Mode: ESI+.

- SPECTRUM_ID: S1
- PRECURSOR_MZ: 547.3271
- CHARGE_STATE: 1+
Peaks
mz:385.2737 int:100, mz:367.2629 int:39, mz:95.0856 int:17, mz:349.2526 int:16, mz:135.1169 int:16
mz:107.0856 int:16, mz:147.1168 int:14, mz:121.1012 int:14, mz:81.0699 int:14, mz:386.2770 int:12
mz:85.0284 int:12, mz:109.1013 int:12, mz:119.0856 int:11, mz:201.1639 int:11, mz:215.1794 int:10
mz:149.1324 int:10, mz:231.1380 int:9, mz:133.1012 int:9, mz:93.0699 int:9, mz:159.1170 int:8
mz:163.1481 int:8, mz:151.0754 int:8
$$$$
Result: Ion C31H47O8+, likely [M+H]+ of C31H46O8; structure open. It comes off at 4.9 min.
Peak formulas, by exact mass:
- 81.0699 C6H9+
- 85.0284 C4H5O2+
- 93.0699 C7H9+
- 95.0856 C7H11+
- 107.0856 C8H11+
- 109.1013 C8H13+
- 119.0856 C9H11+
- 133.1012 C10H13+
- 135.1169 C10H15+
- 147.1168 C11H15+
- 149.1324 C11H17+
- 151.0754 C9H11O2+
- 159.1170 C12H15+
- 163.1481 C12H19+
- 201.1639 C15H21+
- 215.1794 C16H23+
- 231.1380 C15H19O2+
- 349.2526 C25H33O+
- 367.2629 C25H35O2+
- 385.2737 C25H37O3+

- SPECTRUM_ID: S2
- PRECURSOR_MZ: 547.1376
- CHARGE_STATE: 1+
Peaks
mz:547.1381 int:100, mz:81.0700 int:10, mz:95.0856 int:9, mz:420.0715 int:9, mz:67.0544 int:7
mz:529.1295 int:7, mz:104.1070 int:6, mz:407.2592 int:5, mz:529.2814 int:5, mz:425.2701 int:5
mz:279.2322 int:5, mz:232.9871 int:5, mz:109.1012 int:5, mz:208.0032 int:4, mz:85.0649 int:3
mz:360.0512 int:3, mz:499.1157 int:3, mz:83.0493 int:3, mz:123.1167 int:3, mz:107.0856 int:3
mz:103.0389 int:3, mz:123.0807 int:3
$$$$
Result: Low-mass fragments fit 123.1167 C9H15+, 123.0807 C8H11O+, 109.1012 C8H13+, 107.0856 C8H11+, 104.1070 C5H14NO+, 103.0389 C4H7O3+, 95.0856 C7H11+, 85.0649 C5H9O+, 83.0493 C5H7O+, 81.0700 C6H9+, 67.0544 C5H7+. Often a marker: 104.1070 (choline); isomers are possible. Formula: undetermined. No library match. It comes off at 4.8 min.

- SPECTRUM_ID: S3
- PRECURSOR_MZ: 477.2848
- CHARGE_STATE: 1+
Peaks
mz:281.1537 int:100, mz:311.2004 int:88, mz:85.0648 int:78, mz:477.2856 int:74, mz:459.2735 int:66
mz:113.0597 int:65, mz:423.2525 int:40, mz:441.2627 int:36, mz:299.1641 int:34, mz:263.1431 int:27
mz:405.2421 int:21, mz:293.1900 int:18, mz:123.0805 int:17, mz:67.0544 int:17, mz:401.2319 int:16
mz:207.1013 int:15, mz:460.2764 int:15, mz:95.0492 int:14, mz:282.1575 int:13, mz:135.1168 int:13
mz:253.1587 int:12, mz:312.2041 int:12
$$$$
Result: Ion C27H41O7+, likely [M+H]+ of C27H40O7; structure open. It comes off at 4.9 min.
Peak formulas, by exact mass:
- 67.0544 C5H7+
- 85.0648 C5H9O+
- 95.0492 C6H7O+
- 113.0597 C6H9O2+
- 123.0805 C8H11O+
- 135.1168 C10H15+
- 207.1013 C12H15O3+
- 253.1587 C18H21O+
- 299.1641 C19H23O3+
- 311.2004 C21H27O2+
- 401.2319 C24H33O5+
- 405.2421 C27H33O3+
- 423.2525 C27H35O4+
- 441.2627 C27H37O5+
- 459.2735 C27H39O6+
- 477.2856 C27H41O7+ precursor

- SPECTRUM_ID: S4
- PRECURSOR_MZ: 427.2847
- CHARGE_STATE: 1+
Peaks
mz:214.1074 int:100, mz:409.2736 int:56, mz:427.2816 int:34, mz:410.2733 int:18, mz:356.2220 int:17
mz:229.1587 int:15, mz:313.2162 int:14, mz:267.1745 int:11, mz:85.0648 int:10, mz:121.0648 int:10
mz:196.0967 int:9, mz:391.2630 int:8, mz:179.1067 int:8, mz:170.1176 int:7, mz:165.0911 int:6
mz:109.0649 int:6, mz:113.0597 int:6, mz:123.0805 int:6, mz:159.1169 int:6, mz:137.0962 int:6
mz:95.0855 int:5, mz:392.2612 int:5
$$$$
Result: Composition C27H39O4+; not identified further. A better scan would help confirm this. It comes off at 4.8 min.

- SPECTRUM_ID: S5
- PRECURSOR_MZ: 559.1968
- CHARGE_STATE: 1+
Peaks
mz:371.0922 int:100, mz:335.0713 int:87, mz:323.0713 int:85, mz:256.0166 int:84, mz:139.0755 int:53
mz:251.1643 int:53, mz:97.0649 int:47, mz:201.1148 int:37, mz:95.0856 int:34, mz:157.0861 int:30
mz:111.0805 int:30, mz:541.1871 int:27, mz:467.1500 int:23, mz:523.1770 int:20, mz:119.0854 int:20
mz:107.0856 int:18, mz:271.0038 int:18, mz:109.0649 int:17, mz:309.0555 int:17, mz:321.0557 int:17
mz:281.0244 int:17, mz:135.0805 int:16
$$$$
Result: Mass differences fit H2O to 541.1871, 2 H2O to 523.1770. Low-mass fragments fit 157.0861 C8H13O3+, 139.0755 C8H11O2+, 135.0805 C9H11O+, 119.0854 C9H11+, 111.0805 C7H11O+, 109.0649 C7H9O+, 107.0856 C8H11+, 97.0649 C6H9O+, 95.0856 C7H11+. Formula: undetermined. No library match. It comes off at 4.9 min.

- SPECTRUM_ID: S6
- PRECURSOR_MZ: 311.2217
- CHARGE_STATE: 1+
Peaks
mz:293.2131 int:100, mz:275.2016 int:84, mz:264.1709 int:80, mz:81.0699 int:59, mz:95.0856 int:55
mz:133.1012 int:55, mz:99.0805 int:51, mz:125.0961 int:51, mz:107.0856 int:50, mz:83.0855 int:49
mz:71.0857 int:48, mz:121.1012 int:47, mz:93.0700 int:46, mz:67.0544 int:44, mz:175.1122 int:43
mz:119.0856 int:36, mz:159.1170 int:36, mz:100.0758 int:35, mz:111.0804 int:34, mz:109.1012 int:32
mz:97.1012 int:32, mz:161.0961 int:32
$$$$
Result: Composition C18H31O4+; not identified further. It comes off at 4.8 min.
Chance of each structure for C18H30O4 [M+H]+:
- Sterebin A, CC(=O)C=CC1C(C)(O)C(O)C(O)C2C(C)(C)CCCC21C (8%)
- other (92%)
Peak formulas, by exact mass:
- 67.0544 C5H7+
- 71.0857 C5H11+
- 81.0699 C6H9+
- 83.0855 C6H11+
- 93.0700 C7H9+
- 95.0856 C7H11+
- 97.1012 C7H13+
- 99.0805 C6H11O+
- 107.0856 C8H11+
- 109.1012 C8H13+
- 111.0804 C7H11O+
- 119.0856 C9H11+
- 125.0961 C8H13O+
- 133.1012 C10H13+
- 159.1170 C12H15+
- 161.0961 C11H13O+
- 275.2016 C18H27O2+

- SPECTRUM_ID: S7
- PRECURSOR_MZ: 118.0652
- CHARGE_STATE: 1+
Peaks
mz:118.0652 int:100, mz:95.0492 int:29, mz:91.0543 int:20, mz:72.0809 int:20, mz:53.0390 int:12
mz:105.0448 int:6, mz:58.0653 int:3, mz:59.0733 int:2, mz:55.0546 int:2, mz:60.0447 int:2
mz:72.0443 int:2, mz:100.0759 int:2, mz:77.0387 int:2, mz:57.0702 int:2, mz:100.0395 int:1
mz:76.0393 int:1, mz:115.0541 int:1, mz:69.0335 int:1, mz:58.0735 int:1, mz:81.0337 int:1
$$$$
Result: Tentative composition C8H8N+. It comes off at 4.8 min.

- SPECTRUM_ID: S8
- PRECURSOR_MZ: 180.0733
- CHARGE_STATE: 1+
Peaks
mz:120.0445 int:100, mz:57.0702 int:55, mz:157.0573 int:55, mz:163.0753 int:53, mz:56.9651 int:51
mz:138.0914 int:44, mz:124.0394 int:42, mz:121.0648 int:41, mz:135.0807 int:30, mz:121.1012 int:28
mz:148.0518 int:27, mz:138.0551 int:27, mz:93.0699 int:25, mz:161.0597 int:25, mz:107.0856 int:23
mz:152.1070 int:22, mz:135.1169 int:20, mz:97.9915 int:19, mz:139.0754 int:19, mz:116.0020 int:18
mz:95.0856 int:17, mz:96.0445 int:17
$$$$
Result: Low-mass fragments fit 107.0856 C8H11+, 96.0445 C5H6NO+, 57.0702 C4H9+. Formula: undetermined. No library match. It comes off at 4.8 min.

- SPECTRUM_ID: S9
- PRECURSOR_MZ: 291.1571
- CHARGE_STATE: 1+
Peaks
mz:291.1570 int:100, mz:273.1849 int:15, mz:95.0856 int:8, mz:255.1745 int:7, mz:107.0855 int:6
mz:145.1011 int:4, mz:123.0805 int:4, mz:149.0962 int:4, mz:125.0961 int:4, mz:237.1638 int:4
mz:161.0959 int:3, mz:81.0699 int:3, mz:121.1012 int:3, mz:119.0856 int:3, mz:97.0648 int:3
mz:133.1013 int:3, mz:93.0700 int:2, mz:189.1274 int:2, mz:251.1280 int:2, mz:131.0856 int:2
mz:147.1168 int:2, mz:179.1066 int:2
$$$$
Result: Composition C15H24NaO4+; not identified further. This ion alone may not settle the call. It comes off at 4.9 min.
Peak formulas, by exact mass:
- 81.0699 C6H9+
- 93.0700 C7H9+
- 95.0856 C7H11+
- 97.0648 C6H9O+
- 107.0855 C8H11+
- 119.0856 C9H11+
- 123.0805 C8H11O+
- 125.0961 C8H13O+
- 131.0856 C10H11+
- 133.1013 C10H13+
- 145.1011 C11H13+
- 147.1168 C11H15+
- 149.0962 C10H13O+
- 161.0959 C11H13O+
- 179.1066 C11H15O2+
- 189.1274 C13H17O+
- 291.1570 C15H24NaO4+ precursor

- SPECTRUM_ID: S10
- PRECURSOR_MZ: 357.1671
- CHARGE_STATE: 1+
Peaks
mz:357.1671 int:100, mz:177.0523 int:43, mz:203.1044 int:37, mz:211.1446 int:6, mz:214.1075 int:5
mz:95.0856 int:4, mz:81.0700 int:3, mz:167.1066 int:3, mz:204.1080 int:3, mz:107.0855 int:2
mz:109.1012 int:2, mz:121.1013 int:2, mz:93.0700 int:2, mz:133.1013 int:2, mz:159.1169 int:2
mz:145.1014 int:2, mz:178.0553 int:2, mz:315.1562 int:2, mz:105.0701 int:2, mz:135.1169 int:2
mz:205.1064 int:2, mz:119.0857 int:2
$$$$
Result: Ion C19H26NaO5+, likely [M+Na]+ of C19H26O5; structure open. It comes off at 4.8 min.
Peak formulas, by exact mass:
- 81.0700 C6H9+
- 93.0700 C7H9+
- 95.0856 C7H11+
- 107.0855 C8H11+
- 109.1012 C8H13+
- 133.1013 C10H13+
- 145.1014 C11H13+
- 159.1169 C12H15+
- 167.1066 C10H15O2+
- 177.0523 C8H10NaO3+
- 203.1044 C11H16NaO2+
- 315.1562 C17H24NaO4+
- 357.1671 C19H26NaO5+ precursor

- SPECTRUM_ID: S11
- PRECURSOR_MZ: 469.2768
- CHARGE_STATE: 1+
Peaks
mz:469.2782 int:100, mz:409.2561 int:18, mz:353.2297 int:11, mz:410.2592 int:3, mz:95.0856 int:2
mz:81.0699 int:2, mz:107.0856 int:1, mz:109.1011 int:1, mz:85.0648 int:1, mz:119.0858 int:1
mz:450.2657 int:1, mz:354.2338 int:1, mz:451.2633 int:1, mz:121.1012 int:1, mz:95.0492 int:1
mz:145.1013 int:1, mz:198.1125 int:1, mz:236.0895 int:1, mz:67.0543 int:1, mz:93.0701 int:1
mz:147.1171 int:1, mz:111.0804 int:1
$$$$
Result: Tentative composition C23H42NaO8+. It comes off at 4.9 min.
Peak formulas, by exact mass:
- 67.0543 C5H7+
- 81.0699 C6H9+
- 85.0648 C5H9O+
- 93.0701 C7H9+
- 95.0492 C6H7O+
- 95.0856 C7H11+
- 107.0856 C8H11+
- 109.1011 C8H13+
- 111.0804 C7H11O+
- 119.0858 C9H11+
- 145.1013 C11H13+
- 147.1171 C11H15+
- 353.2297 C18H34NaO5+
- 409.2561 C21H38NaO6+
- 469.2782 C23H42NaO8+ precursor

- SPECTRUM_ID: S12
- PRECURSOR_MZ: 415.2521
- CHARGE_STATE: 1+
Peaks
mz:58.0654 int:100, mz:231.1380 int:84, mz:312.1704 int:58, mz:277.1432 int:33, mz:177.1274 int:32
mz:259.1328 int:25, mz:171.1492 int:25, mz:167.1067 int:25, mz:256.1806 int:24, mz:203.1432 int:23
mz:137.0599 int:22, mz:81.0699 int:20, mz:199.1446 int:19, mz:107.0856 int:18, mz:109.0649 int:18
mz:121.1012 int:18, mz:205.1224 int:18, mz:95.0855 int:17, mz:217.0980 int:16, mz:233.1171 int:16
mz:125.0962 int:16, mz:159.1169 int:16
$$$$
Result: Low-mass fragments fit 171.1492 C9H19N2O+, 159.1169 C12H15+, 137.0599 C8H9O2+, 125.0962 C8H13O+, 109.0649 C7H9O+, 107.0856 C8H11+, 95.0855 C7H11+, 81.0699 C6H9+, 58.0654 C3H8N+. Formula: undetermined. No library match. It comes off at 4.8 min.

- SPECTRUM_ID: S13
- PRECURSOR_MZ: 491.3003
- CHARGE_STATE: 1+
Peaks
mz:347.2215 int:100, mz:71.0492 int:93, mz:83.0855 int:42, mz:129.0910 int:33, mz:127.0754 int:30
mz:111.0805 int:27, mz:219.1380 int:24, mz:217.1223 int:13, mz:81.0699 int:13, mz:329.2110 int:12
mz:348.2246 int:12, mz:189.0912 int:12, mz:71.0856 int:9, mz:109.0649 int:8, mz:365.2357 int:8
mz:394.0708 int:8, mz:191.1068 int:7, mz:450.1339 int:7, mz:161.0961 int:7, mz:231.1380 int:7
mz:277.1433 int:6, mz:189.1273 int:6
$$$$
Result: Tentative composition C28H43O7+. It comes off at 4.9 min.
Peak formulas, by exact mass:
- 71.0492 C4H7O+
- 71.0856 C5H11+
- 81.0699 C6H9+
- 83.0855 C6H11+
- 109.0649 C7H9O+
- 111.0805 C7H11O+
- 127.0754 C7H11O2+
- 129.0910 C7H13O2+
- 161.0961 C11H13O+
- 189.0912 C12H13O2+
- 189.1273 C13H17O+
- 191.1068 C12H15O2+
- 217.1223 C14H17O2+
- 219.1380 C14H19O2+
- 231.1380 C15H19O2+
- 277.1433 C16H21O4+
- 329.2110 C21H29O3+
- 347.2215 C21H31O4+

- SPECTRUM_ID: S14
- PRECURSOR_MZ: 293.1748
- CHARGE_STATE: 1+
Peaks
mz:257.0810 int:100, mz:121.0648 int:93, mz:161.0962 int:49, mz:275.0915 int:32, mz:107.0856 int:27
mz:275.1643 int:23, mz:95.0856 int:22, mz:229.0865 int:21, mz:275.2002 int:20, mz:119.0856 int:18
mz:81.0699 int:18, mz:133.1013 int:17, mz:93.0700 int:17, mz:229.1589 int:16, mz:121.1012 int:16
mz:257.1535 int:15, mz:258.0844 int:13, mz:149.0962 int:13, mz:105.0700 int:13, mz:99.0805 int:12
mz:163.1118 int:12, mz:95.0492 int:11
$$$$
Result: Composition C17H25O4+; not identified further. It comes off at 4.9 min.
Peak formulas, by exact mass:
- 81.0699 C6H9+
- 93.0700 C7H9+
- 95.0492 C6H7O+
- 95.0856 C7H11+
- 99.0805 C6H11O+
- 105.0700 C8H9+
- 107.0856 C8H11+
- 119.0856 C9H11+
- 121.0648 C8H9O+
- 133.1013 C10H13+
- 149.0962 C10H13O+
- 161.0962 C11H13O+
- 163.1118 C11H15O+
- 229.1589 C16H21O+
- 257.1535 C17H21O2+
- 275.1643 C17H23O3+

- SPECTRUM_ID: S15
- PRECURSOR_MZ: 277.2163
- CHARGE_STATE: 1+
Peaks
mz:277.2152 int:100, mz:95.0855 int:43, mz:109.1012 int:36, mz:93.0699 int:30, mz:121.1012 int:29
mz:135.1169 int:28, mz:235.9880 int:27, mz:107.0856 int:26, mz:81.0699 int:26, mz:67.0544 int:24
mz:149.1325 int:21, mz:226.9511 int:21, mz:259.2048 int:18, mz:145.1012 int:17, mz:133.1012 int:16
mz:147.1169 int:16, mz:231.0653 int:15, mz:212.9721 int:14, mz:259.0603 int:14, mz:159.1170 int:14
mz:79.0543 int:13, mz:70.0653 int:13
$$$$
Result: Mass differences fit H2O to 259.2048. Low-mass fragments fit 159.1170 C12H15+, 149.1325 C11H17+, 147.1169 C11H15+, 145.1012 C11H13+, 135.1169 C10H15+, 133.1012 C10H13+, 109.1012 C8H13+, 107.0856 C8H11+, 95.0855 C7H11+, 93.0699 C7H9+, 81.0699 C6H9+, 79.0543 C6H7+, 70.0653 C4H8N+, 67.0544 C5H7+. Often a marker: 70.0653 (proline immonium); isomers are possible. Formula: undetermined. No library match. It comes off at 4.8 min.

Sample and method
Species: Alternaria
Instrument: Q Exactive
Preparation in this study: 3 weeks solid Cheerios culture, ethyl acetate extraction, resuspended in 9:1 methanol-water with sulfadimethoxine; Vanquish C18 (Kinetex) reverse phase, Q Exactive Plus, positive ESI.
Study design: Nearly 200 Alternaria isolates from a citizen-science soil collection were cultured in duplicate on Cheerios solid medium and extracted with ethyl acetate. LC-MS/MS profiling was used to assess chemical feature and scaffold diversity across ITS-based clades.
Time: 3 weeks
Material: fungal culture extract
Method: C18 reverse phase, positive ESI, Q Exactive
Extract: ethyl acetate
Data set: Chemical and Genetic Fungal Diversity
Tags: LCMS, ALTERNARIA
